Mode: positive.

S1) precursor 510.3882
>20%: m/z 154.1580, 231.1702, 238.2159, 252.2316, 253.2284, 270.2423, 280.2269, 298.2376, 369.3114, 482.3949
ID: Composition C28H52N3O5+; not identified further. Another ion of the same compound would help confirm this. RT = 11.4 min

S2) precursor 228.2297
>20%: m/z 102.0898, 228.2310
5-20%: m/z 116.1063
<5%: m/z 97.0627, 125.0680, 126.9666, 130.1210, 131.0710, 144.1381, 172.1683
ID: [M+H]+ of C14H29NO; a weak lead is NN-Dimethyllauramide, CCCCCCCCCCCC(=O)N(C)C or something close to it. A better scan would help confirm this. (p = 0.61). RT = 10.9 min.
Possible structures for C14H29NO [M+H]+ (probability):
0.61 NN-Dimethyllauramide, CCCCCCCCCCCC(=O)N(C)C
0.04 Tetradecanamide, CCCCCCCCCCCCCC(N)=O
0.35 none of these
Peak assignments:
m/z 102.0898 C5H12NO+
m/z 116.1063 C6H14NO+
m/z 130.1210 C7H16NO+ (loss of C7H14)
m/z 144.1381 C8H18NO+ (loss of C6H12)
m/z 172.1683 C10H22NO+ (loss of C4H8)
m/z 228.2310 C14H30NO+ (precursor)

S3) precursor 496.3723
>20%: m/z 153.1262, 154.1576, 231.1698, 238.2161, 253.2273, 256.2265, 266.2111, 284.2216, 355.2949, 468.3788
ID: Composition C27H50N3O5+; not identified further. A better scan would help confirm this. RT = 10.9 min

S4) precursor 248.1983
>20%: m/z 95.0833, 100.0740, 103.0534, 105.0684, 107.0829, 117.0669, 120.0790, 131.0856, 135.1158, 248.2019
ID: Tentative composition C16H26NO+. A better scan would help confirm this. RT = 9.4 min

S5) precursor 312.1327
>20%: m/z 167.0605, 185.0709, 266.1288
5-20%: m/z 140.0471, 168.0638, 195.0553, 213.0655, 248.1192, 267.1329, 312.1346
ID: Tentative composition C17H18N3O3+. The call may need more than this one scan. RT = 8.3 min

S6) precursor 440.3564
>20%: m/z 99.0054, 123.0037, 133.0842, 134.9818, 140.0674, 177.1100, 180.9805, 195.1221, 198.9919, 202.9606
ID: Tentative composition C22H50NO7+. Much of the strong signal is not assigned to this ion. RT = 10.3 min

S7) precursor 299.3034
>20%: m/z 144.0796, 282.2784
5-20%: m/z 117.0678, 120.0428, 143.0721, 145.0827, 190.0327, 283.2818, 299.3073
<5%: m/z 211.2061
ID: Ranked ion formulas (unconfirmed): C18H39N2O+ (48% of fragment height). If right, neutral C18H38N2O, [M+H]+. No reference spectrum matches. RT = 9.3 min

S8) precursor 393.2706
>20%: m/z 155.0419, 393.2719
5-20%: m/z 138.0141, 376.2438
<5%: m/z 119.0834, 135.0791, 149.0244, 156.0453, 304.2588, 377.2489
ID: [M+Na]+ of C20H38N2O4; probably 4-amino-2-(hexadecanoylamino)-4-oxobutanoic acid, CCCCCCCCCCCCCCCC(=O)NC(CC(N)=O)C(=O)O or a near isomer. Class: Carboxylic acids and derivatives. (p = 0.83). RT = 11.0 min.
Possible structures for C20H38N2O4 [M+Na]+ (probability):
0.83 4-amino-2-(hexadecanoylamino)-4-oxobutanoic acid, CCCCCCCCCCCCCCCC(=O)NC(CC(N)=O)C(=O)O
0.17 none of these
Peak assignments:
m/z 155.0419 C4H8N2NaO3+
m/z 304.2588 C18H35NNaO+ (loss of C2H3NO3)
m/z 376.2438 C20H35NNaO4+ (loss of NH3)
m/z 393.2719 C20H38N2NaO4+ (precursor)

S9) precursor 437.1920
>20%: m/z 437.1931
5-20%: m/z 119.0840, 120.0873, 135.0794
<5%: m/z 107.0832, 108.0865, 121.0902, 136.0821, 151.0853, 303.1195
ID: [M+Na]+ of C24H30O6; a weak lead is Dimethyldibenzylidene sorbitol, Cc1ccc(C2OC3COC(c4ccc(C)c(C)c4)OC3C(C(O)CO)O2)cc1C or something close to it. A better scan would help confirm this. (p = 0.52). RT = 8.8 min.
Possible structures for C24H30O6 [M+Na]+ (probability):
0.16 Dimethyldibenzylidene sorbitol, Cc1ccc(C2OC3COC(c4ccc(C)c(C)c4)OC3C(C(O)CO)O2)cc1C
0.15 CCc1ccc(C2OC3COC(c4ccc(CC)cc4)OC3C(C(O)CO)O2)cc1
0.03 Cc1cc(C)cc(C2OC3COC(c4cc(C)cc(C)c4)OC3C(C(O)CO)O2)c1
0.66 none of these
Peak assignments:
m/z 119.0840 C9H11+
m/z 135.0794 C9H11O+
m/z 437.1931 C24H30NaO6+ (precursor)

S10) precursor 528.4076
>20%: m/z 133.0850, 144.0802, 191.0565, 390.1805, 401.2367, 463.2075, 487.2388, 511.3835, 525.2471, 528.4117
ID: Low-mass fragments fit 144.0802 C10H10N+, 133.0850 C6H13O3+. Commonly read as 133.0850 (polyethylene glycol unit), though other structures fit. No formula scored well. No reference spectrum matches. RT = 10.3 min

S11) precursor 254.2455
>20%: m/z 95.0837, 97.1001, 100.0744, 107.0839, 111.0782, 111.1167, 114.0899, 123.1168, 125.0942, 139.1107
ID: Composition C16H32NO+; not identified further. A better scan would help confirm this. Much of the strong signal is not assigned to this ion. RT = 11.2 min

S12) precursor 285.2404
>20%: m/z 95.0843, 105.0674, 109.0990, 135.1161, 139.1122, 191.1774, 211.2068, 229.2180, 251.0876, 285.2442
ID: Tentative composition C17H33O3+. RT = 11.4 min

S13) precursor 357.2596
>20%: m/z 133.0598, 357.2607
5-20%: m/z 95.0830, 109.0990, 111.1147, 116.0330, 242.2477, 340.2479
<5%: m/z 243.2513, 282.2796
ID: Low-mass fragments fit 116.0330 C4H6NO3+. No formula scored well. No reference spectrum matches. RT = 10.2 min

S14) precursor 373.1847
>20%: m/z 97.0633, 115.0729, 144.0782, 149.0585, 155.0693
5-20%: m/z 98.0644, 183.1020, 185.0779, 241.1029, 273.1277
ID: Likely formula C18H28O8 ([M+H]+, ion C18H29O8+). Another ion of the same compound would help confirm this. (p = 0.72). RT = 8.7 min.
Peak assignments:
m/z 97.0633 C6H9O+
m/z 149.0585 C9H9O2+
m/z 155.0693 C8H11O3+

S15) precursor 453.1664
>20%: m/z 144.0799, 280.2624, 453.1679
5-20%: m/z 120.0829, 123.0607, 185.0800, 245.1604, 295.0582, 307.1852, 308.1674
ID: Low-mass fragments fit 144.0799 C10H10N+. No formula scored well. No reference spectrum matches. RT = 8.9 min

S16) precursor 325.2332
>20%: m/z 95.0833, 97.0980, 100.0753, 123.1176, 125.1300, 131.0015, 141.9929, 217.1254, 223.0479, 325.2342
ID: Tentative composition C17H34NaO4+. Another ion of the same compound would help confirm this. Much of the strong signal is not assigned to this ion. RT = 11.4 min

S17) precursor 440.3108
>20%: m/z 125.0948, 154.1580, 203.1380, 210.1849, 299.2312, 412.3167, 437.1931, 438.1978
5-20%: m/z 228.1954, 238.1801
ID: Mass differences fit CO to 412.3167. Low-mass fragments fit 154.1580 C10H20N+. No formula scored well. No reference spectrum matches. RT = 9.1 min

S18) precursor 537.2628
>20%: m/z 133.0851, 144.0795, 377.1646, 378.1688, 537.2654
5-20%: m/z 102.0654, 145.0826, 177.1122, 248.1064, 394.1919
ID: Low-mass fragments fit 144.0795 C10H10N+, 133.0851 C6H13O3+, 102.0654 C3H8N3O+. Commonly read as 133.0851 (polyethylene glycol unit), though other structures fit. No formula scored well. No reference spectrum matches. RT = 9.0 min

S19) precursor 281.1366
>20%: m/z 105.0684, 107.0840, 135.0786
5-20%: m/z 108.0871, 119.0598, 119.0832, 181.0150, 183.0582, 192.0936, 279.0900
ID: Composition C15H21O5+; not identified further. A better scan would help confirm this. (p = 0.96). RT = 8.9 min.
Peak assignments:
m/z 105.0684 C8H9+
m/z 107.0840 C8H11+
m/z 135.0786 C9H11O+

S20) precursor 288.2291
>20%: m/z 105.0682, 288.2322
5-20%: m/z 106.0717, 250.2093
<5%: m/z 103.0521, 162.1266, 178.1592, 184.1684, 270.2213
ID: Tentative composition C19H30NO+. (p = 0.73). RT = 11.5 min.
Peak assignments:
m/z 105.0682 C8H9+
m/z 162.1266 C11H16N+
m/z 184.1684 C11H22NO+
m/z 288.2322 C19H30NO+ (precursor)

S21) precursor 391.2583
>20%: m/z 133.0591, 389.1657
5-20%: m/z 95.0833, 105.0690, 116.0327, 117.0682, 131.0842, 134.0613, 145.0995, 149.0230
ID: Ranked ion formulas (unconfirmed): C22H35N2O4+ (53% of fragment height). If right, neutral C22H34N2O4, [M+H]+. If C22H35N2O4+: fragment formulas: 149.0230 C8H5O3+, 145.0995 C11H13+, 133.0591 C4H9N2O3+, 131.0842 C10H11+, 117.0682 C9H9+, 116.0327 C4H6NO3+, 105.0690 C8H9+. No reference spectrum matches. RT = 9.6 min

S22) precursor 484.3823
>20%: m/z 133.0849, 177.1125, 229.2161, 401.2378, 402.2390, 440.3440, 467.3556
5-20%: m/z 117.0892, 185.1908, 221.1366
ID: Likely formula C24H50O8 ([M+NH4]+, ion C24H54NO8+). RT = 10.3 min

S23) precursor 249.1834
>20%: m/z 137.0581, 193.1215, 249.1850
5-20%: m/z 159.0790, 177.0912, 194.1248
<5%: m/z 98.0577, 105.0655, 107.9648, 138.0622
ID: Likely formula C16H24O2 ([M+H]+, ion C16H25O2+). A better scan would help confirm this. (p = 0.77). RT = 9.9 min.
Peak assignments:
m/z 137.0581 C8H9O2+
m/z 193.1215 C12H17O2+ (loss of C4H8)
m/z 249.1850 C16H25O2+ (precursor)

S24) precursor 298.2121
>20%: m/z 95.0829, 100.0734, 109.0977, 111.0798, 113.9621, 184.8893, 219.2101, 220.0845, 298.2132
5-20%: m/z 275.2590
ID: Tentative composition C18H29NNaO+. Another ion of the same compound would help confirm this. RT = 10.5 min

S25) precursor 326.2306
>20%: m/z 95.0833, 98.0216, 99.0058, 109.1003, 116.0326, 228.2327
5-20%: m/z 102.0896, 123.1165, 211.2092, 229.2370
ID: Composition C18H32NO4+; not identified further. A better scan would help confirm this. RT = 9.8 min

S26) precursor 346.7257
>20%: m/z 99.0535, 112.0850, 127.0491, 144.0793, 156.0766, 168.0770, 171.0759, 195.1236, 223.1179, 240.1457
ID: Low-mass fragments fit 144.0793 C10H10N+, 127.0491 C5H7N2O2+. No formula scored well. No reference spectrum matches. RT = 8.4 min

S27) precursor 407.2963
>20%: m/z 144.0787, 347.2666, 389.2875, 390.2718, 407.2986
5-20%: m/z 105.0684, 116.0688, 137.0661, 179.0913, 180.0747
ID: Tentative composition C20H40N4NaO3+. (p = 0.55). RT = 9.2 min.
Peak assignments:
m/z 105.0684 C8H9+
m/z 179.0913 C8H11N4O+
m/z 180.0747 C8H10N3O2+
m/z 389.2875 C20H38N4NaO2+ (loss of H2O)
m/z 390.2718 C20H37N3NaO3+ (loss of NH3)
m/z 407.2986 C20H40N4NaO3+ (precursor)

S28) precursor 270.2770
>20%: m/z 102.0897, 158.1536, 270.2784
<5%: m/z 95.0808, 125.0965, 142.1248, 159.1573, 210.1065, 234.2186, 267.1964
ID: Likely formula C17H35NO ([M+H]+, ion C17H36NO+). A better scan would help confirm this. (p = 0.91). RT = 11.2 min.
Possible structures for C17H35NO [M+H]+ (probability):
0.21 N-octylnonanamide, CCCCCCCCNC(=O)CCCCCCCC
0.04 N-(2-ethylhexyl)-3,5,5-trimethylhexanamide, CCCCC(CC)CNC(=O)CC(C)CC(C)(C)C
0.03 7-methyl-N-octyloctanamide, CCCCCCCCNC(=O)CCCCCC(C)C
0.72 none of these
Peak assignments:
m/z 102.0897 C5H12NO+
m/z 158.1536 C9H20NO+
m/z 270.2784 C17H36NO+ (precursor)

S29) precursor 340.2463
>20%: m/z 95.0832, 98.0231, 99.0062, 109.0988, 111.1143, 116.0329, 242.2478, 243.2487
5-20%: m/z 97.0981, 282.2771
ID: Low-mass fragments fit 116.0329 C4H6NO3+, 98.0231 C4H4NO2+. No formula scored well. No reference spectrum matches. RT = 10.3 min

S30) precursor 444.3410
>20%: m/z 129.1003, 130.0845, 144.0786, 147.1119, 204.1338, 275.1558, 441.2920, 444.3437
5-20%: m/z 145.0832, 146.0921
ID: Low-mass fragments fit 147.1119 C6H15N2O2+. No formula scored well. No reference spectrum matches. RT = 8.5 min

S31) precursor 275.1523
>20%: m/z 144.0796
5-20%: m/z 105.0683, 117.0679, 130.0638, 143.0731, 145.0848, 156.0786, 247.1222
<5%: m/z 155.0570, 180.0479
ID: Likely formula C19H18N2 ([M+H]+, ion C19H19N2+). (p = 0.79). RT = 8.5 min.
Peak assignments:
m/z 105.0683 C8H9+
m/z 130.0638 C9H8N+
m/z 144.0796 C10H10N+
m/z 247.1222 C17H15N2+ (loss of C2H4)

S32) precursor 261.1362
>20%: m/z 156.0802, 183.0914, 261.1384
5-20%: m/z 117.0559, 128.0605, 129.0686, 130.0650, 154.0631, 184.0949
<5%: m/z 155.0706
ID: Likely formula C18H16N2 ([M+H]+, ion C18H17N2+). A better scan would help confirm this. (p = 0.72). RT = 9.1 min.
Peak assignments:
m/z 128.0605 C10H8+•
m/z 129.0686 C10H9+
m/z 130.0650 C9H8N+
m/z 154.0631 C11H8N+
m/z 156.0802 C11H10N+
m/z 183.0914 C12H11N2+ (loss of C6H6)
m/z 261.1384 C18H17N2+ (precursor)

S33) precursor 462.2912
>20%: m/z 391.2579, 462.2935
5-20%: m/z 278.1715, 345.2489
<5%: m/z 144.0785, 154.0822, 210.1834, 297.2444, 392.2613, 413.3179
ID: Likely formula C23H41N3O5 ([M+Na]+, ion C23H41N3NaO5+). Another ion of the same compound would help confirm this. (p = 0.88). RT = 9.1 min.
Peak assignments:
m/z 154.0822 C6H13NNaO2+
m/z 210.1834 C13H24NO+
m/z 278.1715 C14H25NNaO3+
m/z 345.2489 C19H34N2NaO2+
m/z 391.2579 C22H35N2O4+ (loss of CH6NNaO)
m/z 462.2935 C23H41N3NaO5+ (precursor)

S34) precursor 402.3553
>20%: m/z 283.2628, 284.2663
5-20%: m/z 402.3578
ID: Composition C23H48NO4+; not identified further. A better scan would help confirm this. RT = 11.1 min

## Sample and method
Source: Xenorhabdus
Instrument: impact
Preparation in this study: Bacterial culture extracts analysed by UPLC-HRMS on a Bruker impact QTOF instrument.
Project: Xenorhabdus Photorhabdus GoetheUni
Tags: Xenorhabdus, Photorhabus
